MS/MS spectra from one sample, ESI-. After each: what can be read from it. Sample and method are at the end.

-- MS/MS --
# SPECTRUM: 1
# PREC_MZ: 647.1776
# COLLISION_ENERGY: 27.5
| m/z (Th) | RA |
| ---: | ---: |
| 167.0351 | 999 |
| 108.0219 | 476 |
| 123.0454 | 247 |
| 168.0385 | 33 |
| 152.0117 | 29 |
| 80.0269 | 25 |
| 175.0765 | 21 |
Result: Tentative formulas, best first: C34H31O13- (90% of fragment height). The first would be C34H32O13 as [M-H]-. Under C34H31O13-: assigned ions: 167.0351 C8H7O4-, 123.0454 C7H7O2-. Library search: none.

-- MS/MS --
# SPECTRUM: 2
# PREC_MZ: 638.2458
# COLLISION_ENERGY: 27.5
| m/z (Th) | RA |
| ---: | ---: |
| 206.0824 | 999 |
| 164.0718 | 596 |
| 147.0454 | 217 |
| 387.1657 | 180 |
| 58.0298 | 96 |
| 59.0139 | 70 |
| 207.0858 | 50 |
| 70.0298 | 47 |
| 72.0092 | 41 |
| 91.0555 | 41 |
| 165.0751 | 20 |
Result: Ion formula probably C30H40NO14-. (p = 0.51).
Peaks:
387.1657: C18H27O9-
206.0824: C11H12NO3-
164.0718: C9H10NO2-
147.0454: C9H7O2-
91.0555: C7H7-
72.0092: C2H2NO2-
70.0298: C3H4NO-
59.0139: C2H3O2-
58.0298: C2H4NO-

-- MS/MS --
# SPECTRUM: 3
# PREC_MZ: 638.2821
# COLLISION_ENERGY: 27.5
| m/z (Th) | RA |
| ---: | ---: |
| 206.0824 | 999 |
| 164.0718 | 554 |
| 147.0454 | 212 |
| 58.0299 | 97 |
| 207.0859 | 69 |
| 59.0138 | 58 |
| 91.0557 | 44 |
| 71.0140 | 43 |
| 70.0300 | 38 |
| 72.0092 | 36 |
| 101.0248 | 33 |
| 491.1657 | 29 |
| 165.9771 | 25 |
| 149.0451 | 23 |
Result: Ion formula probably C31H44NO13-. (p = 0.66).
Peaks:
206.0824: C11H12NO3-
164.0718: C9H10NO2-
147.0454: C9H7O2-
91.0557: C7H7-
71.0140: C3H3O2-
59.0138: C2H3O2-
58.0299: C2H4NO-

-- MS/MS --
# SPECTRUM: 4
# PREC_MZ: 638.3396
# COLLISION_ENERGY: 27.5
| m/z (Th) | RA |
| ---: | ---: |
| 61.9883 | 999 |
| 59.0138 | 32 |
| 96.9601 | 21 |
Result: Tentative formulas, best first: C29H52NO14- (83% of fragment height). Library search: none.

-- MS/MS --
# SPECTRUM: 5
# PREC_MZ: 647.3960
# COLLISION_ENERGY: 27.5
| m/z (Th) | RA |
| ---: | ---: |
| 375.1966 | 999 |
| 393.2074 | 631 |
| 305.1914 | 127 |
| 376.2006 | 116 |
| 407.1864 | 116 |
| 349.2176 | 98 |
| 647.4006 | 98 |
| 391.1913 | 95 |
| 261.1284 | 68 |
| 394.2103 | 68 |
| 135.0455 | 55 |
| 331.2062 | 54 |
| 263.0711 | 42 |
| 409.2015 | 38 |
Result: Ion formula probably C40H55O7-. (p = 0.63).
Peaks:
647.4006: C40H55O7- (precursor)
407.1864: C25H27O5-
393.2074: C25H29O4-
391.1913: C25H27O4-
375.1966: C25H27O3-
349.2176: C24H29O2-
331.2062: C24H27O-
305.1914: C22H25O-
263.0711: C17H11O3-
261.1284: C19H17O-
135.0455: C8H7O2-

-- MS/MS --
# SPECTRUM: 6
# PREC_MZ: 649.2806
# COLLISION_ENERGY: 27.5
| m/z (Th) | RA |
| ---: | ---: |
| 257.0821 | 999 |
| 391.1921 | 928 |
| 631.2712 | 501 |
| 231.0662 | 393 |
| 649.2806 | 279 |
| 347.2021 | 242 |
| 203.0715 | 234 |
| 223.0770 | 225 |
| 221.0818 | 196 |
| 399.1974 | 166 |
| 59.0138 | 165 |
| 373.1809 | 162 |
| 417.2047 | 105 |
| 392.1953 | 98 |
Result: Mass differences fit H2O to 631.2712. Fragments with one fitting formula: 59.0138 C2H3O2-. No formula scored well. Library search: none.

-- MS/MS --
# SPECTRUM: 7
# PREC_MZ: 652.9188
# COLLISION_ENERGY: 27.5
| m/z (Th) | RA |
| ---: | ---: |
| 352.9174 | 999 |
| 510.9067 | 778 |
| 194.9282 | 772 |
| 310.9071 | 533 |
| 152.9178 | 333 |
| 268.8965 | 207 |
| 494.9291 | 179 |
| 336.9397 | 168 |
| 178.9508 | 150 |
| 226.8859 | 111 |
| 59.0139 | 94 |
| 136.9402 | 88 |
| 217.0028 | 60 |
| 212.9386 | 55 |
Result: Likely inorganic or metal-containing ion. (p = 0.65).

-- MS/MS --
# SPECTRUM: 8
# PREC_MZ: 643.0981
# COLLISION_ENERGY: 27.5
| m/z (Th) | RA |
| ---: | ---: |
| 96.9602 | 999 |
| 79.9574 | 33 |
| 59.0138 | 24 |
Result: Tentative formulas, best first: C26H27O17S- (100% of fragment height). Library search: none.

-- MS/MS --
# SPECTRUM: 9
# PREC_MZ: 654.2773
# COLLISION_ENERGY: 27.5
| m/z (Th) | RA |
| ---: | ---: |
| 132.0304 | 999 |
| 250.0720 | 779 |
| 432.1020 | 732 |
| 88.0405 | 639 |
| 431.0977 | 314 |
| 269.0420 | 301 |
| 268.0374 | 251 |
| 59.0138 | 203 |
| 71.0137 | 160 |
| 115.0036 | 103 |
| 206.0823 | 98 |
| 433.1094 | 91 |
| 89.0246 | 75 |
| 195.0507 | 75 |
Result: Fragments with one fitting formula: 115.0036 C4H3O4-, 89.0246 C3H5O3-, 88.0405 C3H6NO2-, 71.0137 C3H3O2-, 59.0138 C2H3O2-. No formula scored well. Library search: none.

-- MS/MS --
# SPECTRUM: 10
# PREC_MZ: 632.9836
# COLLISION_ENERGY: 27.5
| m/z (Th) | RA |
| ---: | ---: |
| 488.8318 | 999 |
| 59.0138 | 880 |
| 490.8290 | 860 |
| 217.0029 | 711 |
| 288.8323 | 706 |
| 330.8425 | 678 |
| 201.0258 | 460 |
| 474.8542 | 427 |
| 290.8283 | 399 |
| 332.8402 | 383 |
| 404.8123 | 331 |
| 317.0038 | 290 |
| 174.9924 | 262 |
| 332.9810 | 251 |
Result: Likely inorganic or metal-containing ion. (p = 0.65).

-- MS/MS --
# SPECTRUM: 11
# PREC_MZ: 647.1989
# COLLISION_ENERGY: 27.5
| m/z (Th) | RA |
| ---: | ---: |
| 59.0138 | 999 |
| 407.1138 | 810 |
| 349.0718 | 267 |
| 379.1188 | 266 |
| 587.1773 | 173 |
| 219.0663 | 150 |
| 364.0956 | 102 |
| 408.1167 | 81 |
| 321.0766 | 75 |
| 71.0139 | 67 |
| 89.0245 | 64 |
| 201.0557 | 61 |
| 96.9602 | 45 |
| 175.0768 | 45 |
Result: Ion formula probably C31H35O15-. (p = 0.82).
Peaks:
587.1773: C29H31O13- loss of C2H4O2
407.1138: C23H19O7-
379.1188: C22H19O6-
364.0956: C21H16O6-•
349.0718: C20H13O6-
321.0766: C19H13O5-
219.0663: C12H11O4-
201.0557: C12H9O3-
175.0768: C11H11O2-
89.0245: C3H5O3-
71.0139: C3H3O2-
59.0138: C2H3O2-

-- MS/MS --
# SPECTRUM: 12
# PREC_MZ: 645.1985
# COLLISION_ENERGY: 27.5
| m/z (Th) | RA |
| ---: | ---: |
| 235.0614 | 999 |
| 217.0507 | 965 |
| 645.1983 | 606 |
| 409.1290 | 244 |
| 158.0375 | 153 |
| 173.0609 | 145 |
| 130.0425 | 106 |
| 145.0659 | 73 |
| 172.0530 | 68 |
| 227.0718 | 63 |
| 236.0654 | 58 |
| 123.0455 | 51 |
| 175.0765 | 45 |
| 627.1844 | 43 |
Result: Ion formula probably C35H33O12-. (p = 0.55).
Peaks:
645.1983: C35H33O12- (precursor)
409.1290: C23H21O7-
235.0614: C12H11O5-
227.0718: C14H11O3-
217.0507: C12H9O4-
175.0765: C11H11O2-
173.0609: C11H9O2-
158.0375: C10H6O2-•
145.0659: C10H9O-
130.0425: C9H6O-•
123.0455: C7H7O2-

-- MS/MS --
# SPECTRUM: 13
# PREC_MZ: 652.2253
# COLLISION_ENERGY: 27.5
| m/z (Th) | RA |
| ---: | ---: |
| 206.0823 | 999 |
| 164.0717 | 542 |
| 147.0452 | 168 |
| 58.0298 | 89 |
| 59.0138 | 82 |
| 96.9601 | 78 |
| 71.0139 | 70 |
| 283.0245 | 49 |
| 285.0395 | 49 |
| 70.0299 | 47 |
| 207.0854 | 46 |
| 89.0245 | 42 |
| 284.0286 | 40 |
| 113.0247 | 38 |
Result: Fragments with one fitting formula: 71.0139 C3H3O2-, 59.0138 C2H3O2-, 58.0298 C2H4NO-. No formula scored well. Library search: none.

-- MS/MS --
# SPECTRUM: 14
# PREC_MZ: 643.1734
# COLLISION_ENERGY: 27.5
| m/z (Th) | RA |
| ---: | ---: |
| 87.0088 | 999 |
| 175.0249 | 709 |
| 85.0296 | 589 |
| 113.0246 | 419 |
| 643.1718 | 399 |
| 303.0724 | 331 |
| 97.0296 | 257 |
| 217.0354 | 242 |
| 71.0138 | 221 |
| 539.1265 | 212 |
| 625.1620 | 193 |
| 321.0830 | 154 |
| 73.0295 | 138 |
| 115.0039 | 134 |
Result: Tentatively CC1OC(O)C(OC2OC(C(=O)O)C(OC3OC(C)C(O)C(O)C3OC3OC(C(=O)O)=CC(O)C3O)C(O)C2O)C(O)C1O or a related isomer (C24H36O20, [M-H]-). (p = 0.52).
Peaks:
643.1718: C24H35O20- (precursor)
625.1620: C24H33O19- loss of H2O
539.1265: C20H27O17- loss of C4H8O3
321.0830: C12H17O10-
303.0724: C12H15O9-
217.0354: C8H9O7-
175.0249: C6H7O6-
115.0039: C4H3O4-
113.0246: C5H5O3-
97.0296: C5H5O2-
87.0088: C3H3O3-
85.0296: C4H5O2-
73.0295: C3H5O2-
71.0138: C3H3O2-
Structure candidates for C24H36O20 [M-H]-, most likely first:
0.34 CC1OC(O)C(OC2OC(C(=O)O)C(OC3OC(C)C(O)C(O)C3OC3OC(C(=O)O)=CC(O)C3O)C(O)C2O)C(O)C1O
0.66 something else

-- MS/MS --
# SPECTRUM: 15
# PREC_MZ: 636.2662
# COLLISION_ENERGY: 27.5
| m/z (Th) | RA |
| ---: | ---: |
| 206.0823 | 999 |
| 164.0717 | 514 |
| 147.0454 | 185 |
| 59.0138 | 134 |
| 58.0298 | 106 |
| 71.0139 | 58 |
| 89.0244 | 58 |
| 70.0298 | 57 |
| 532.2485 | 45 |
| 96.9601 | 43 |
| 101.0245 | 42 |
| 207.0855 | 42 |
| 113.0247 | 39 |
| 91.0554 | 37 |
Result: Fragments with one fitting formula: 89.0244 C3H5O3-, 71.0139 C3H3O2-, 70.0298 C3H4NO-, 59.0138 C2H3O2-, 58.0298 C2H4NO-. No formula scored well. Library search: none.

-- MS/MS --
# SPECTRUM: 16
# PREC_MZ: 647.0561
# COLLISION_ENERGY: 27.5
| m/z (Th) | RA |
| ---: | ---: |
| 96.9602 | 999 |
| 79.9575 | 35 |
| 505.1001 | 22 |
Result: Likely inorganic or metal-containing ion. (p = 0.80).

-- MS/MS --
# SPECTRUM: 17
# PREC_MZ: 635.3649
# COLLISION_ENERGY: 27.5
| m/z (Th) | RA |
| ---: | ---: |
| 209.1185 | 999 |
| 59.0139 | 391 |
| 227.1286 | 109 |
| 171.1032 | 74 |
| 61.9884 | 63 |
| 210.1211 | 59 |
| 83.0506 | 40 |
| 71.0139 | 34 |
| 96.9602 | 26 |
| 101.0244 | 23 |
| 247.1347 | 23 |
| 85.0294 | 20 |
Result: Fragments with one fitting formula: 171.1032 C9H15O3-, 59.0139 C2H3O2-. No formula scored well. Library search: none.

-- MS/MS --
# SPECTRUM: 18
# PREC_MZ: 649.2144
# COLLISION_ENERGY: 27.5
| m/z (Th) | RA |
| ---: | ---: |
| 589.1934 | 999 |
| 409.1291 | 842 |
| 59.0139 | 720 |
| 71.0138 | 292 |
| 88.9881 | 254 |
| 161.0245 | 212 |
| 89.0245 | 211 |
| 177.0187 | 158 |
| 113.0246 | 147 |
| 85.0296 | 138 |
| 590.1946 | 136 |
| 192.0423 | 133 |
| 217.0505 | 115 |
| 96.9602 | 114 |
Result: Ion formula probably C31H37O15-. (p = 0.83).
Peaks:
589.1934: C29H33O13- loss of C2H4O2
409.1291: C23H21O7-
217.0505: C12H9O4-
192.0423: C10H8O4-•
177.0187: C9H5O4-
161.0245: C9H5O3-
113.0246: C5H5O3-
89.0245: C3H5O3-
88.9881: C2HO4-
85.0296: C4H5O2-
71.0138: C3H3O2-
59.0139: C2H3O2-

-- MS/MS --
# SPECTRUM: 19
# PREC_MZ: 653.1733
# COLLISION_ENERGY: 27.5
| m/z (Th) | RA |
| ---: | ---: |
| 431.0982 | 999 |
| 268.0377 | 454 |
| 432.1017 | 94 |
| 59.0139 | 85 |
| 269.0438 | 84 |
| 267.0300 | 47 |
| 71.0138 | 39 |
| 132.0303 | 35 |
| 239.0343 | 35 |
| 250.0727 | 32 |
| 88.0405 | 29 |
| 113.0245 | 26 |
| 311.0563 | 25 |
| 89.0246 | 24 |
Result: Tentatively O=c1c(-c2ccc(OC3OC(CO)C(O)C(O)C3O)cc2)coc2cc(OC3OC(CO)C(O)C(O)C3O)cc(O)c12 or a related isomer (C27H30O15, [M+CH3COO]-). (p = 0.51).
Peaks:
431.0982: C21H19O10-
268.0377: C15H8O5-•
59.0139: C2H3O2-
Structure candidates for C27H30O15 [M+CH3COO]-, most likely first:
0.13 O=c1c(-c2ccc(OC3OC(CO)C(O)C(O)C3O)cc2)coc2cc(OC3OC(CO)C(O)C(O)C3O)cc(O)c12
0.87 something else

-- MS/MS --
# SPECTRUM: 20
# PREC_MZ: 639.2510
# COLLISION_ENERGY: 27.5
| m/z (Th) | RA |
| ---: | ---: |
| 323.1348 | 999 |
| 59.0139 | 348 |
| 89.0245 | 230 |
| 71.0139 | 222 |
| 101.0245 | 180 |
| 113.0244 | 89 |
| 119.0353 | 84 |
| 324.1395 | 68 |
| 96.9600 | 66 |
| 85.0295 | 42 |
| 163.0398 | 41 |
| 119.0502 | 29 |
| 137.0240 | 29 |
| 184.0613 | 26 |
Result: Ion formula probably C27H43O17-. (p = 0.58).
Peaks:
323.1348: C13H23O9-
163.0398: C9H7O3-
119.0353: C4H7O4-
113.0244: C5H5O3-
101.0245: C4H5O3-
89.0245: C3H5O3-
85.0295: C4H5O2-
71.0139: C3H3O2-
59.0139: C2H3O2-

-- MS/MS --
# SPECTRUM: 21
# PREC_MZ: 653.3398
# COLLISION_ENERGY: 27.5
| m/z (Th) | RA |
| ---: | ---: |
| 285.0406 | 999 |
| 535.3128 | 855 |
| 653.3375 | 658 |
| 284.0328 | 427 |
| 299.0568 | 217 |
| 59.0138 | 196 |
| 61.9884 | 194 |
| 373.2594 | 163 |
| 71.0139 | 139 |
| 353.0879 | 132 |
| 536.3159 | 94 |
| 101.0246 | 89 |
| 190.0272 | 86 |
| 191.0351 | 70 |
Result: Fragments with one fitting formula: 101.0246 C4H5O3-, 71.0139 C3H3O2-, 59.0138 C2H3O2-. No formula scored well. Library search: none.

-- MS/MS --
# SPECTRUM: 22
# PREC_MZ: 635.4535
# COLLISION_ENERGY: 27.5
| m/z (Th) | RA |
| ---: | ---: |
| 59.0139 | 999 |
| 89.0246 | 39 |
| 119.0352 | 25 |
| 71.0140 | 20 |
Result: Fragments with one fitting formula: 59.0139 C2H3O2-. Tentative formulas, best first: C37H63O8- (85% of fragment height). The first would be C37H64O8 as [M-H]-. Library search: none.

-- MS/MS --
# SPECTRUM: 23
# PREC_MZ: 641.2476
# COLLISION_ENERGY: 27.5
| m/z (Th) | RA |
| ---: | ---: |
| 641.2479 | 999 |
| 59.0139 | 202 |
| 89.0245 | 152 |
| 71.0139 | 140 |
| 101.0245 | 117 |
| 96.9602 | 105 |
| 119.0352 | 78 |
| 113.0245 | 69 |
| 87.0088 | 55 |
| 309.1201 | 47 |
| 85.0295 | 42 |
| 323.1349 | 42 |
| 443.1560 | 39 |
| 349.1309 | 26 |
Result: Fragments with one fitting formula: 119.0352 C4H7O4-, 113.0245 C5H5O3-, 101.0245 C4H5O3-, 89.0245 C3H5O3-, 87.0088 C3H3O3-, 85.0295 C4H5O2-, 71.0139 C3H3O2-, 59.0139 C2H3O2-. Tentative formulas, best first: C32H41N4O6S2- (94% of fragment height). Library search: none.

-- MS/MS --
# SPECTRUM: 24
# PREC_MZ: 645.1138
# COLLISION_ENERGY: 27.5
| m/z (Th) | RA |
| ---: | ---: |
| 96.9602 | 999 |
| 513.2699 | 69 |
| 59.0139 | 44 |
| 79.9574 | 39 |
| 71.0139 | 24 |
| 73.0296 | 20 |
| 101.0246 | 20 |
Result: Tentative formulas, best first: C26H29O17S- (90% of fragment height). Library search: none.

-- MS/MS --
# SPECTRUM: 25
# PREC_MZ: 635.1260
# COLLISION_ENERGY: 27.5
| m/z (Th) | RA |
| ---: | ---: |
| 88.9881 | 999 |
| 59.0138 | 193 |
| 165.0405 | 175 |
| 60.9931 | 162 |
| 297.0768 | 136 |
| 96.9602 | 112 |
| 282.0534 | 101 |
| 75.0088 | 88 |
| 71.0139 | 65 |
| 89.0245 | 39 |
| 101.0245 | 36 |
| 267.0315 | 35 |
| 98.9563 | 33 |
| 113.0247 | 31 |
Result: Ion formula probably C28H27O17-. (p = 0.58).
Peaks:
297.0768: C17H13O5-
282.0534: C16H10O5-•
165.0405: C5H9O6-
88.9881: C2HO4-
75.0088: C2H3O3-
71.0139: C3H3O2-
60.9931: CHO3-
59.0138: C2H3O2-

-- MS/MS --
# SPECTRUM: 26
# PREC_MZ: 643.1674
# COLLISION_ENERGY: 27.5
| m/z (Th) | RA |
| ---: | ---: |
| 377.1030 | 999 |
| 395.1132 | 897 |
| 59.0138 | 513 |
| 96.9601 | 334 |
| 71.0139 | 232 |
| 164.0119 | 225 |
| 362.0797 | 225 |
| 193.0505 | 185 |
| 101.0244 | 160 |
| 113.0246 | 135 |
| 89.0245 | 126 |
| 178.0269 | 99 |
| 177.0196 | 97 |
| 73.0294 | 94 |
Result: Ion formula probably C31H31O15-. (p = 0.61).
Peaks:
395.1132: C22H19O7-
377.1030: C22H17O6-
362.0797: C21H14O6-•
193.0505: C10H9O4-
177.0196: C9H5O4-
113.0246: C5H5O3-
101.0244: C4H5O3-
89.0245: C3H5O3-
73.0294: C3H5O2-
71.0139: C3H3O2-
59.0138: C2H3O2-

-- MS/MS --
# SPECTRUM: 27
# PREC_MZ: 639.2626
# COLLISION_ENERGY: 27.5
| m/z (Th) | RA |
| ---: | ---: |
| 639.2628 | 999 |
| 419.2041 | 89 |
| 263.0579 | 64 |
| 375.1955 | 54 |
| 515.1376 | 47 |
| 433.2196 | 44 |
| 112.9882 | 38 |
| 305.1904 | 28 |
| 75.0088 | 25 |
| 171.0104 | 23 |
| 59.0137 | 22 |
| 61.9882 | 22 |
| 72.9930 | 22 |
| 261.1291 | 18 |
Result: Fragments with one fitting formula: 75.0088 C2H3O3-, 72.9930 C2HO3-, 59.0137 C2H3O2-. No formula scored well. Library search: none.

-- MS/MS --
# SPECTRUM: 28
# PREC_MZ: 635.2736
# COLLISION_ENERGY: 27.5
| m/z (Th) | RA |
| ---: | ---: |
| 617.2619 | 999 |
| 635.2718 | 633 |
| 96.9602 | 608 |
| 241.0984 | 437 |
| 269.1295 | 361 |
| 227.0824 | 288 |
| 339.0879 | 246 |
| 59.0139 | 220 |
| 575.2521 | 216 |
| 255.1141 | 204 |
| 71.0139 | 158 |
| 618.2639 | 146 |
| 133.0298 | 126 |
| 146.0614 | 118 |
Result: Ion formula probably C33H39N4O9-. (p = 0.77).
Peaks:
635.2718: C33H39N4O9- (precursor)
617.2619: C33H37N4O8- loss of H2O
575.2521: C31H35N4O7- loss of C2H4O2
339.0879: C19H15O6-
269.1295: C16H17N2O2-
255.1141: C15H15N2O2-
241.0984: C14H13N2O2-
227.0824: C13H11N2O2-
146.0614: C9H8NO-
133.0298: C8H5O2-
71.0139: C3H3O2-
59.0139: C2H3O2-

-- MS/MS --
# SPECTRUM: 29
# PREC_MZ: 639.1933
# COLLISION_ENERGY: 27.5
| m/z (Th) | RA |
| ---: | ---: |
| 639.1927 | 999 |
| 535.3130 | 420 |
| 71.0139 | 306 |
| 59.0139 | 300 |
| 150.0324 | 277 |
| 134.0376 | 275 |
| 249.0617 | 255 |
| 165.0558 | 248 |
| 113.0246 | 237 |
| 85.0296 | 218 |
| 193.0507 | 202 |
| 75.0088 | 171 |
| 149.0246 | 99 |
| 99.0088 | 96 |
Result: Likely formula C29H36O16 ([M-H]-, ion C29H35O16-). (p = 0.97).
Peaks:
639.1927: C29H35O16- (precursor)
249.0617: C9H13O8-
193.0507: C10H9O4-
165.0558: C9H9O3-
150.0324: C8H6O3-•
149.0246: C8H5O3-
134.0376: C8H6O2-•
113.0246: C5H5O3-
99.0088: C4H3O3-
85.0296: C4H5O2-
75.0088: C2H3O3-
71.0139: C3H3O2-
59.0139: C2H3O2-
Structure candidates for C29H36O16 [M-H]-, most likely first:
0.43 COc1cc(C(O)C(CO)Oc2ccc(C=CC(=O)OCC(O)COC3OC(C(=O)O)C(O)C(O)C3O)cc2OC)ccc1O
0.57 something else

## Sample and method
Study organism: Amorpha fruticosa
MS platform: Q Exactive
Study: Reference metabolome of Amorpha fruticosa, several tissues, redundant spectra removed
